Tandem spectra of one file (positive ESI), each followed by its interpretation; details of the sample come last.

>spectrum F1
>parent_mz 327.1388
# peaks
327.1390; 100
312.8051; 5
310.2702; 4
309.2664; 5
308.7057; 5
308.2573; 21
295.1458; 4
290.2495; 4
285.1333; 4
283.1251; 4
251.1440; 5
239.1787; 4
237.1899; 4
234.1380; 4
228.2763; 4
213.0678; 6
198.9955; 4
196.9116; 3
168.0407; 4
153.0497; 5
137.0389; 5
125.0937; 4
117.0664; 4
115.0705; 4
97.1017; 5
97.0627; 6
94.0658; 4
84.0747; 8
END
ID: Low-mass fragments fit 97.1017 C7H13+, 94.0658 C6H8N+. No confident formula. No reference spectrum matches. Eluted at 244 s.

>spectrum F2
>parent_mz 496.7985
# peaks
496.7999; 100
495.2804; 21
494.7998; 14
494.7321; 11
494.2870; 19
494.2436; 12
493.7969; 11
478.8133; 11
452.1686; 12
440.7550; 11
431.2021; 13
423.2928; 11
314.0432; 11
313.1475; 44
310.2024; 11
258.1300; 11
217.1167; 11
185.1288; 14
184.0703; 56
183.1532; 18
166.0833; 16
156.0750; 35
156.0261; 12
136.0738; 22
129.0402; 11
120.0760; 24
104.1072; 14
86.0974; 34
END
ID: Low-mass fragments fit 104.1072 C5H14NO+, 86.0974 C5H12N+. No confident formula. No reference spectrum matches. Eluted at 231 s.

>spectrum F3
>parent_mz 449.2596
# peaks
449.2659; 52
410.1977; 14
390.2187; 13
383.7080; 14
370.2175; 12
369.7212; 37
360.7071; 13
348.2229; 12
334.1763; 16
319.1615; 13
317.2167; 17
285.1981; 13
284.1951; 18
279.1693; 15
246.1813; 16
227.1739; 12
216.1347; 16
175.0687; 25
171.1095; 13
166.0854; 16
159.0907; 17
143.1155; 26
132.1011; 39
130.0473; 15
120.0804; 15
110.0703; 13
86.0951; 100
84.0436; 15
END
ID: Mass differences fit C5H8O4 to 317.2167, C8H13NO5 to 246.1813. Low-mass fragments fit 86.0951 C5H12N+. No confident formula. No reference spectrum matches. Eluted at 216 s.

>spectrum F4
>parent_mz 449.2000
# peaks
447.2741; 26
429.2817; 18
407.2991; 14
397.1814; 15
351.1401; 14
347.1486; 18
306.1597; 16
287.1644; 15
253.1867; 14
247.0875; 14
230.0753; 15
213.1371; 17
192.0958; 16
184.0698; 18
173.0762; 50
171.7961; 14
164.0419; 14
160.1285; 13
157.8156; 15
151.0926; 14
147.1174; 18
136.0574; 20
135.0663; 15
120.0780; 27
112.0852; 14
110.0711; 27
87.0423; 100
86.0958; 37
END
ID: Low-mass fragments fit 147.1174 C11H15+, 87.0423 C4H7O2+, 86.0958 C5H12N+. No confident formula. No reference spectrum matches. Eluted at 247 s.

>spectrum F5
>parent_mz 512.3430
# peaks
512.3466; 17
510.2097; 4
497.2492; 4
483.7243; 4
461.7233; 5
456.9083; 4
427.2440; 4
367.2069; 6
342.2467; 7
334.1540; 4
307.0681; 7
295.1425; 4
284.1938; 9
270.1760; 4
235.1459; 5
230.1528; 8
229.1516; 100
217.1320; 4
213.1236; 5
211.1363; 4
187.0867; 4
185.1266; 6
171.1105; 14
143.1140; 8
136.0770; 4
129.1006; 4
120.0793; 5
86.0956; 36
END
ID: Likely formula C25H45N5O6 ([M+H]+, ion C25H46N5O6+). This scan alone may not settle the call. Estimated probability 0.90. Eluted at 230 s.
Peaks: 86.0956 C5H12N+; 120.0793 C8H10N+; 187.0867 C11H11N2O+; 213.1236 C10H17N2O3+; 342.2467 C16H32N5O3+ loss of C9H14O3; 512.3466 precursor

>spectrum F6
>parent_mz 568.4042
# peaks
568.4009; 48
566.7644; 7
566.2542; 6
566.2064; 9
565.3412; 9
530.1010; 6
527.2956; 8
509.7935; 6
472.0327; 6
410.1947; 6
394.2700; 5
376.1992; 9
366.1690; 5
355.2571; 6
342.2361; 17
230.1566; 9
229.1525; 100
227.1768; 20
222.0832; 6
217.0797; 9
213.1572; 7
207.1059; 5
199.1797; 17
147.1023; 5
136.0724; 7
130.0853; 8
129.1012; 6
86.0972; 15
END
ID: Likely formula C29H53N5O6 ([M+H]+, ion C29H54N5O6+). This scan alone may not settle the call. Estimated probability 0.86. Eluted at 256 s.
Peaks: 86.0972 C5H12N+; 129.1012 C6H13N2O+; 130.0853 C6H12NO2+; 136.0724 C3H10N3O3+; 147.1023 C7H15O3+; 199.1797 C11H23N2O+; 222.0832 C5H12N5O5+; 568.4009 precursor

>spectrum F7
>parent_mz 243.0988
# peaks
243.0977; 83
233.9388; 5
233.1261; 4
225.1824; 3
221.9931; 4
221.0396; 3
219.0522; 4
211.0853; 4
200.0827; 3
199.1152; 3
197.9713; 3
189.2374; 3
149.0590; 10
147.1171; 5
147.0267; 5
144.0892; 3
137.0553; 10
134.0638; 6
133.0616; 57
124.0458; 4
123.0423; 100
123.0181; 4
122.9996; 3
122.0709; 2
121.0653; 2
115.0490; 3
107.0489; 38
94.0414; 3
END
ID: Low-mass fragments fit 147.1171 C11H15+. Ranked ion formulas (unconfirmed): C10H15N2O5+ (score 0.09, explains 63%). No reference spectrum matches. Eluted at 261 s.

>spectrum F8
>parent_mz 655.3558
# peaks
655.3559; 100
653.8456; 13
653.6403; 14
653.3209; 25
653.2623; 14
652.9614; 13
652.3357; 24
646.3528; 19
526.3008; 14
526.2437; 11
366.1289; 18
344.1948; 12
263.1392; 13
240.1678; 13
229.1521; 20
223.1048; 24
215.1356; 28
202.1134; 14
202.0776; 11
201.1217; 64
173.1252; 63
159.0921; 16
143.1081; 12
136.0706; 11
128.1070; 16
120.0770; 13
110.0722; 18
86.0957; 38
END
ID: Low-mass fragments fit 143.1081 C8H15O2+, 86.0957 C5H12N+. No confident formula. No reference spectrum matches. Eluted at 220 s.

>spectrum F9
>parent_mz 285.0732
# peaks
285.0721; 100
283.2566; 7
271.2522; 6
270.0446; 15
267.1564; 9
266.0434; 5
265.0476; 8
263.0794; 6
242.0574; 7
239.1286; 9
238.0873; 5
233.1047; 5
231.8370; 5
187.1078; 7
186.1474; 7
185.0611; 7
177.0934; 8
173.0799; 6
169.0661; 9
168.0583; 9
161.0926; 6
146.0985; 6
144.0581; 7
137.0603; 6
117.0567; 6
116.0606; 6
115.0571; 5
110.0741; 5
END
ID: Best ion formula, uncertain: C16H13O5+. This scan alone may not settle the call. Eluted at 233 s.

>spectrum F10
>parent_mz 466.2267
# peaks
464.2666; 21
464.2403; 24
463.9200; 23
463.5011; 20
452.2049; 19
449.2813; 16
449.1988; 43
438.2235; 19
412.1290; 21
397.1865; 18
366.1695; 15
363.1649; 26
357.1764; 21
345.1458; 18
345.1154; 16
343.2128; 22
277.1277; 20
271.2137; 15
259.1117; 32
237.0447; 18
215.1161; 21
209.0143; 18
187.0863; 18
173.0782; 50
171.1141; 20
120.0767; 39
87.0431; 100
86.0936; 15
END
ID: Best ion formula, uncertain: C20H36NO11+. Another ion of the same compound would help confirm this. Eluted at 246 s.

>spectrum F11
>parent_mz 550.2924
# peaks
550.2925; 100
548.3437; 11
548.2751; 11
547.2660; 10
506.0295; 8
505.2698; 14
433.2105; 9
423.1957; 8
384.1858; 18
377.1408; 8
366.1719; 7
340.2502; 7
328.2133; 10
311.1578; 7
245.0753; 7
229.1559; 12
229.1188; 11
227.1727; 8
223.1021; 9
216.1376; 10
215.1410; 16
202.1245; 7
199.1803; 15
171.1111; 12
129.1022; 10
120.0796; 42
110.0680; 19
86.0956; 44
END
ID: Mass differences fit CH3NO to 505.2698. Low-mass fragments fit 86.0956 C5H12N+. No confident formula. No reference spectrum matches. Eluted at 235 s.

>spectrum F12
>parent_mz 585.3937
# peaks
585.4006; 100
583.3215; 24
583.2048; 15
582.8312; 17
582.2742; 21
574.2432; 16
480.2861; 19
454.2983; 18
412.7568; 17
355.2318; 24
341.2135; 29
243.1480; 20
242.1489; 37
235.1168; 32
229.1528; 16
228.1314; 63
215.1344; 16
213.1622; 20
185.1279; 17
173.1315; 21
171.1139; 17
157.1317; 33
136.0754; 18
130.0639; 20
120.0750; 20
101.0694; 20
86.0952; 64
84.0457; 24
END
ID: Low-mass fragments fit 101.0694 C4H9N2O+, 86.0952 C5H12N+, 84.0457 C4H6NO+. No confident formula. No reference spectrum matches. Eluted at 227 s.

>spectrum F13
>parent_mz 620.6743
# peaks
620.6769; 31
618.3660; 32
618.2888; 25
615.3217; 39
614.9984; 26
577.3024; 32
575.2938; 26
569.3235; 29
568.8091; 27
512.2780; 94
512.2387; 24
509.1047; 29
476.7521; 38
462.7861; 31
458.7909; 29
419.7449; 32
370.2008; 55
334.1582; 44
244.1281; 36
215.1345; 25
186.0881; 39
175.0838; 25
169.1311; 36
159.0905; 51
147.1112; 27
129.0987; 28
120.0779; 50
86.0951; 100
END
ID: Low-mass fragments fit 147.1112 C6H15N2O2+, 86.0951 C5H12N+. No confident formula. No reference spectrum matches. Eluted at 265 s.

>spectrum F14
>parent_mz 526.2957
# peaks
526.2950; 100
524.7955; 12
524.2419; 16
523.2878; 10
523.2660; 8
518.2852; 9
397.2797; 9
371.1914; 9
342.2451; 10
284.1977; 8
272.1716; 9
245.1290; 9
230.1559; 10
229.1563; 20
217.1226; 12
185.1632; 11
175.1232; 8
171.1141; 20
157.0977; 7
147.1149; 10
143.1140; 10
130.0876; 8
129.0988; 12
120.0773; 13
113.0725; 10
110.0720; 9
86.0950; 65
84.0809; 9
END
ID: Low-mass fragments fit 130.0876 C6H12NO2+, 113.0725 C5H9N2O+, 86.0950 C5H12N+, 84.0809 C5H10N+. No confident formula. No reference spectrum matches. Eluted at 220 s.

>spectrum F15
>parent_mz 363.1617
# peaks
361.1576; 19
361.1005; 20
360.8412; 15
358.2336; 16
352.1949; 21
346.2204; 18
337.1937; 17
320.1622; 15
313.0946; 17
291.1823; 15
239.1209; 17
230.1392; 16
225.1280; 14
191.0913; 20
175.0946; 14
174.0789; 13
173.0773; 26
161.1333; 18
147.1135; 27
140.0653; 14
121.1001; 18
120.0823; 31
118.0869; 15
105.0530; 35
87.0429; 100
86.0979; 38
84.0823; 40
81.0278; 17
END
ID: Low-mass fragments fit 118.0869 C5H12NO2+, 105.0530 C4H9O3+, 87.0429 C4H7O2+, 86.0979 C5H12N+, 84.0823 C5H10N+. No confident formula. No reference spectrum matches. Eluted at 209 s.

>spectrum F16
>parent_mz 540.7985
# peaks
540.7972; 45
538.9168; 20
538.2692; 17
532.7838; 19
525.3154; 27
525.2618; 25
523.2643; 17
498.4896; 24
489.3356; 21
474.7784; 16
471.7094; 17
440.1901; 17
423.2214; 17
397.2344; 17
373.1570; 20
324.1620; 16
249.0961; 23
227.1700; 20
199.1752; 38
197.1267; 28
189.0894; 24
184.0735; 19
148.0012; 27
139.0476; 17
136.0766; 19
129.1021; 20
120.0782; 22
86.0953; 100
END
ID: Low-mass fragments fit 86.0953 C5H12N+. No confident formula. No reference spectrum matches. Eluted at 239 s.

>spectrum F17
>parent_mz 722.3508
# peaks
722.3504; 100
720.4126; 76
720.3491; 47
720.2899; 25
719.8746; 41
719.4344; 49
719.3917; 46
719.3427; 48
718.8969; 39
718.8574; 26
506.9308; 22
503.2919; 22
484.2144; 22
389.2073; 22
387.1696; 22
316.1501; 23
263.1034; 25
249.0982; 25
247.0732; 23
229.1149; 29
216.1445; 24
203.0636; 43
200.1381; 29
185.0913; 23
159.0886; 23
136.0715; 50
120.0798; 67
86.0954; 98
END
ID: Low-mass fragments fit 86.0954 C5H12N+. No confident formula. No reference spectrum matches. Eluted at 229 s.

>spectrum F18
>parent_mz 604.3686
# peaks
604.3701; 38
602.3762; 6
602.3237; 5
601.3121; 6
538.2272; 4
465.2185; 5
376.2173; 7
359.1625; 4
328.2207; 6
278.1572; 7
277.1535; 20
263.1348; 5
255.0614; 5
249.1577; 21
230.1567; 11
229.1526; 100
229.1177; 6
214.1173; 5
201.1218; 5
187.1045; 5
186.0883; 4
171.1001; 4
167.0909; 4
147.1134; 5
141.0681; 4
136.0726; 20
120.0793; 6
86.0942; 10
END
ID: Best ion formula, uncertain: C31H50N5O7+. Estimated probability 0.57. Eluted at 221 s.
Peaks: 120.0793 C8H10N+; 136.0726 C3H10N3O3+; 141.0681 C11H9+; 147.1134 C6H15N2O2+; 214.1173 C9H16N3O3+; 229.1177 C10H17N2O4+; 255.0614 C10H11N2O6+; 263.1348 C9H19N4O5+; 277.1535 C15H21N2O3+; 359.1625 C19H23N2O5+; 376.2173 C15H30N5O6+; 604.3701 precursor
Ranked candidates for C31H49N5O7 [M+H]+: CCC(C)C(NC(=O)C(N)Cc1ccc(O)cc1)C(=O)NC(C(=O)N1CCCC1C(=O)NC(CC(C)C)C(=O)O)C(C)C (0.08); CCC(C)C(NC(=O)C1CCCN1C(=O)C(NC(=O)C(Cc1ccc(O)cc1)NC(=O)C(N)CC(C)C)C(C)C)C(=O)O (in silico) (0.05); something else (0.87)

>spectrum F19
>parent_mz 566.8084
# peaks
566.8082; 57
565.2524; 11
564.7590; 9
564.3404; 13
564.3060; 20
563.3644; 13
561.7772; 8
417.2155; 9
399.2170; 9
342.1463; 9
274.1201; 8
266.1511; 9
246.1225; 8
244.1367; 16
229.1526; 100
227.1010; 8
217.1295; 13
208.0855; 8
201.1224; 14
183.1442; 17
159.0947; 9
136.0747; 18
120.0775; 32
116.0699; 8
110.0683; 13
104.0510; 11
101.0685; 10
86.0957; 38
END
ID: Low-mass fragments fit 116.0699 C5H10NO2+, 86.0957 C5H12N+. No confident formula. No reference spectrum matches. Eluted at 225 s.

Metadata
Organism or sample type: Mus musculus
Mass spectrometer: maXis
Preparation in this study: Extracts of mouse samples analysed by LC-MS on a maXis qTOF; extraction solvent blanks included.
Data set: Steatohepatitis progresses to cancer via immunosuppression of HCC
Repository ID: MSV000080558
